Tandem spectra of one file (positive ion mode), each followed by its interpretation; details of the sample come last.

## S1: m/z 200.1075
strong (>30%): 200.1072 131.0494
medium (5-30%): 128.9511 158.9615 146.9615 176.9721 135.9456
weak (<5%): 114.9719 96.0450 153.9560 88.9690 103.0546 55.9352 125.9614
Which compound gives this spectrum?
Tentative composition C13H14NO+. This spectrum alone may not be enough to confirm it. Retention 15.8 min.

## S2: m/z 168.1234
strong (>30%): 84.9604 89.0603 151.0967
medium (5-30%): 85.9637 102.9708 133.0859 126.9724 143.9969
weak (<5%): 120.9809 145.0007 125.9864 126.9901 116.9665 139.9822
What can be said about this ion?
Ion C6H18NO4+, likely [M+NH4]+ of C6H14O4; structure open. Some main peaks are unassigned, so the spectrum may be mixed. Retention 15.2 min.

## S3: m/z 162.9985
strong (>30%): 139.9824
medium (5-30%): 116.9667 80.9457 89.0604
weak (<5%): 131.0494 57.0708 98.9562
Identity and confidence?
Likely inorganic or metal-containing ion. Retention 14.8 min.

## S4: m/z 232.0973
strong (>30%): 83.0373
medium (5-30%): 100.0399 [C4H6NO2+] 116.0580 186.0999 115.0546 [C9H7+] 154.0733 182.0686 156.0892 105.0704 [C8H9+] 214.0952 84.0451 [C4H6NO+] 200.0791
weak (<5%): 130.0735 172.0842
Identity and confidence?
Ion C13H14NO3+, likely [M+H]+ of C13H13NO3; structure open. Retention 15.1 min.

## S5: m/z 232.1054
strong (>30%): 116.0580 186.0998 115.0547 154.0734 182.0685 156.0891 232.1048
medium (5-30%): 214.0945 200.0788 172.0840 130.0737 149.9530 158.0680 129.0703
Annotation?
Ion formula C14H15O3+; adduct and structure open. What was isolated is the M+1 isotope of that ion. Retention 15.3 min.

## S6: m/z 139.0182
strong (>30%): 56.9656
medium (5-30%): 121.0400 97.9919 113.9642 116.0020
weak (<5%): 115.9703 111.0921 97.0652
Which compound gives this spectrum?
Probably not a sample metabolite as such: calcium adduct ion, CaC4H7N2O+. Retention 14.7 min.

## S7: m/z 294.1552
strong (>30%): 157.0498 [C7H9O4+] 203.0917 [C9H15O5+ loss of C3H9NO2]
medium (5-30%): 253.0838
weak (<5%): 277.1322 133.0497 129.0186
What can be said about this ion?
Likely Triethyl citrate, CCOC(=O)CC(O)(CC(=O)OCC)C(=O)OCC (C12H20O7, [M+NH4]+). Likely class: Carboxylic acids and derivatives. Retention 14.7 min.
Structure candidates for C12H20O7 [M+NH4]+, most likely first: Triethyl citrate, CCOC(=O)CC(O)(CC(=O)OCC)C(=O)OCC, p=0.87; none of these, p=0.13

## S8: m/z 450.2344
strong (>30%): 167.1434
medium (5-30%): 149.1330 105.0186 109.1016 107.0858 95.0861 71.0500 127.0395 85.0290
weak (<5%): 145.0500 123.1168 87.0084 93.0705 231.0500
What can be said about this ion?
Tentative formulas, best first: C20H36NO10+ (78% of fragment height). The first would be C20H32O10 as [M+NH4]+. Under C20H36NO10+: fragments: 167.1434 C11H19O+, 149.1330 C11H17+, 127.0395 C6H7O3+, 109.1016 C8H13+, 107.0858 C8H11+, 105.0186 C3H5O4+, 95.0861 C7H11+, 85.0290 C4H5O2+, 71.0500 C4H7O+. Retention 15.2 min.

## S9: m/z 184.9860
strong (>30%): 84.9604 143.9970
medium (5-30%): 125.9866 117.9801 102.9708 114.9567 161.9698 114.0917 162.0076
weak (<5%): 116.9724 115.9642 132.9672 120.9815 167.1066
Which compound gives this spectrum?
Likely inorganic or metal-containing ion. Retention 15.3 min.

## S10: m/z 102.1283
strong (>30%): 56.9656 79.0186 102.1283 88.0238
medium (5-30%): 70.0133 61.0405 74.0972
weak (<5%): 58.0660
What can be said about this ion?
Tentative composition C6H16N+. This spectrum alone may not be enough to confirm it. Some main peaks are unassigned, so the spectrum may be mixed. Retention 14.7 min.

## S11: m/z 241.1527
strong (>30%): 241.1525 [precursor]
medium (5-30%): 138.0893 [C6H13NNaO+] 124.0737 [C5H11NNaO+]
Best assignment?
Ion C10H22N2NaO3+, likely [M+Na]+ of C10H22N2O3; structure open. This ion alone may not settle the call. Retention 14.7 min.

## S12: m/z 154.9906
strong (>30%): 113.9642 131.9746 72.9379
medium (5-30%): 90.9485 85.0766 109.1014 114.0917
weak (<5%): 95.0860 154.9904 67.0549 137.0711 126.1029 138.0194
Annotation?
Likely inorganic or metal-containing ion. Retention 15.2 min.

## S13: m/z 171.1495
strong (>30%): 171.1494 [precursor] 89.0716 [C3H9N2O+ loss of C6H10] 88.9532
medium (5-30%): 72.0452 [C3H6NO+ loss of C6H13N] 148.0187 106.9634 130.0083 83.0863 [C6H11+ loss of C3H8N2O] 147.9902 72.0815 [C4H10N+ loss of C5H9NO]
weak (<5%): 129.9795 97.0082 153.0912 111.0806
Which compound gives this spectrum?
[M+H]+ of C9H18N2O; best candidate, uncertain: 3-Cyclohexyl-1,1-dimethylurea, CN(C)C(=O)NC1CCCCC1. Retention 15.6 min.
Structure candidates for C9H18N2O [M+H]+, most likely first: 3-Cyclohexyl-1,1-dimethylurea, CN(C)C(=O)NC1CCCCC1, p=0.52; none of these, p=0.48

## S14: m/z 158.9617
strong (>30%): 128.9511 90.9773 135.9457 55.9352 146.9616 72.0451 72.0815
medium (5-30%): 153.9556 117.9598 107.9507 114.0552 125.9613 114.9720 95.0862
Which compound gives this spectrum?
Likely inorganic or metal-containing ion. Retention 15.2 min.

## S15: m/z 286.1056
strong (>30%): 268.0945 [C14H15NNaO3+ loss of H2O] 286.1050 [precursor] 238.0841 [C13H13NNaO2+ loss of CH4O2]
medium (5-30%): 254.0797 [C13H13NNaO3+ loss of CH4O] 182.0556 198.0524 [C10H9NNaO2+ loss of C4H8O2]
weak (<5%): 114.0549 251.2002 135.0294 222.0892 239.0915 188.1435 237.0756
What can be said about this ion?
Tentative composition C14H17NNaO4+. Retention 15.1 min.

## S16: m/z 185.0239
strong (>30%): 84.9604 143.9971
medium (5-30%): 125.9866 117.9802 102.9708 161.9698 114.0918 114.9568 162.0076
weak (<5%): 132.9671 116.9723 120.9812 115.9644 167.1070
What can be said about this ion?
Likely inorganic or metal-containing ion. Retention 15.2 min.

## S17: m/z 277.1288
strong (>30%): 157.0498 [C7H9O4+]
medium (5-30%): 161.0599 [C10H9O2+] 135.0443 [C8H7O2+] 97.0654 [C6H9O+] 98.0687 158.0895 203.0914 [C9H15O5+ loss of C3H6O2] 133.0498 [C5H9O4+] 131.0495 [C9H7O+] 157.0853 [C8H13O3+]
weak (<5%): 129.0185 [C5H5O4+] 227.0710 116.0791 115.0759
What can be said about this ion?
Likely Triethyl citrate, CCOC(=O)CC(O)(CC(=O)OCC)C(=O)OCC (C12H20O7, [M+H]+). Likely class: Carboxylic acids and derivatives. Retention 14.7 min.
Structure candidates for C12H20O7 [M+H]+, most likely first: Triethyl citrate, CCOC(=O)CC(O)(CC(=O)OCC)C(=O)OCC, p=0.82; none of these, p=0.18

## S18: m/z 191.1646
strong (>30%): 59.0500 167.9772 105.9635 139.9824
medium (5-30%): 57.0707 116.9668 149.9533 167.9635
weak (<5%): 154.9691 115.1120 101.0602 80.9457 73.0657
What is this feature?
Ion C10H23O3+, likely [M+H]+ of C10H22O3; structure open. Some main peaks are unassigned, so the spectrum may be mixed. Retention 15.3 min.

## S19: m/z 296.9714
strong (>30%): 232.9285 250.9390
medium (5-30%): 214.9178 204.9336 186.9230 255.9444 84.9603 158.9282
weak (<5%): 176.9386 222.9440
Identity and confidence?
Likely inorganic or metal-containing ion. Retention 15.5 min.

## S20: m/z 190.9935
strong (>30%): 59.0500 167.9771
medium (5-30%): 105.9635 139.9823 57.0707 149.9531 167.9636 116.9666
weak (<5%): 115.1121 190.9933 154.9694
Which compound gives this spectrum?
Likely inorganic or metal-containing ion. Retention 15.1 min.

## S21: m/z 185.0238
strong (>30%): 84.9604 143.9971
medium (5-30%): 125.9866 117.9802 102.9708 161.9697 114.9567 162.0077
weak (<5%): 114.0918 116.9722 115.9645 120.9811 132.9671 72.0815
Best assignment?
Likely inorganic or metal-containing ion. Retention 14.7 min.

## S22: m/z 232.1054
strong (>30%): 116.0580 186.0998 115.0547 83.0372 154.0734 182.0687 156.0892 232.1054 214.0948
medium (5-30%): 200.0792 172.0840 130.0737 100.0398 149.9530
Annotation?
Ion formula C14H15O3+; adduct and structure open. What was isolated is the M+1 isotope of that ion. Retention 15.0 min.

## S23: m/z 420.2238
strong (>30%): 81.0706 [C6H9+] 137.1327 [C10H17+]
medium (5-30%): 105.0188 [C3H5O4+] 127.0393 [C6H7O3+] 284.0979 [C9H18NO9+] 231.0501 [C9H11O7+] 249.0607 [C9H13O8+] 145.0498 [C6H9O4+] 85.0291 [C4H5O2+]
weak (<5%): 97.0290 [C5H5O2+] 95.0861 87.0085 154.1588
Identity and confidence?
Tentatively C=CC(C)(CCC=C(C)C)OC1OC(COC(=O)CC(=O)O)C(O)C(O)C1O or a related isomer (C19H30O9, [M+NH4]+). Retention 15.7 min.
Structure candidates for C19H30O9 [M+NH4]+, most likely first: C=CC(C)(CCC=C(C)C)OC1OC(COC(=O)CC(=O)O)C(O)C(O)C1O, p=0.26; CC(C)=CCCC(C)=CCOC1OC(COC(=O)CC(=O)O)C(O)C(O)C1O, p=0.26; none of these, p=0.48

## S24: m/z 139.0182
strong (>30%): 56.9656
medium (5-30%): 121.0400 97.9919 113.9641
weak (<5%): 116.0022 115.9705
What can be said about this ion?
Probably not a sample metabolite as such: calcium adduct ion, CaC4H7N2O+. Retention 15.3 min.

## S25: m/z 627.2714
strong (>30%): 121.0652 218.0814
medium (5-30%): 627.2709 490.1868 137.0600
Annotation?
Tentative formulas, best first: C36H39N2O8+ (100% of fragment height). Low-mass fragments fit 137.0600 C8H9O2+, 121.0652 C8H9O+. Retention 15.8 min.

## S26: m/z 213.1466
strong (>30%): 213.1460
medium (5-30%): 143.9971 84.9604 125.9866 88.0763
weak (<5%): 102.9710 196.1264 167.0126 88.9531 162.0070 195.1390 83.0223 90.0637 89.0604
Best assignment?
Tentative composition C10H22NaO3+. This ion alone may not settle the call. Retention 14.8 min.

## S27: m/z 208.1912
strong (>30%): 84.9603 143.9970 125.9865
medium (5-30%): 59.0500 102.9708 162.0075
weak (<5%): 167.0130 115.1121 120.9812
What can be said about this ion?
Ion C10H26NO3+, likely [M+NH4]+ of C10H22O3; structure open. Some main peaks are unassigned, so the spectrum may be mixed. Retention 14.8 min.

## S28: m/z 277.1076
strong (>30%): 157.0497 [C7H9O4+] 135.0443 [C8H7O2+ methylenedioxybenzyl or methoxybenzoyl] 161.0599 [C10H9O2+] 97.0654 [C6H9O+] 98.0687
medium (5-30%): 158.0896 131.0494 [C9H7O+] 277.1078 [precursor] 157.0857 [C8H13O3+] 115.0758 [C6H11O2+] 203.0916 227.0704 [C14H11O3+ loss of CH6O2] 133.0499 [C5H9O4+] 116.0789
What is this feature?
Likely 7,8-dihydromethysticin, COC1=CC(=O)OC(CCc2ccc3c(c2)OCO3)C1 (C15H16O5, [M+H]+). Likely class: Kavalactones. Retention 14.7 min.
Structure candidates for C15H16O5 [M+H]+, most likely first: 7,8-dihydromethysticin, COC1=CC(=O)OC(CCc2ccc3c(c2)OCO3)C1, p=0.81; none of these, p=0.19

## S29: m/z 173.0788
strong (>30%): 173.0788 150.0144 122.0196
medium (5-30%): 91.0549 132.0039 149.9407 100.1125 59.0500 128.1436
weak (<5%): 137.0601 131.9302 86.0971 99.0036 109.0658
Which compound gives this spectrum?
Ion formula C6H14NaO4+; adduct and structure open. This ion alone may not settle the call. Some main peaks are unassigned, so the spectrum may be mixed. Retention 15.2 min.

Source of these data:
Species: Piper sarmentosum
MS platform: Q Exactive
Material: stem
Dataset: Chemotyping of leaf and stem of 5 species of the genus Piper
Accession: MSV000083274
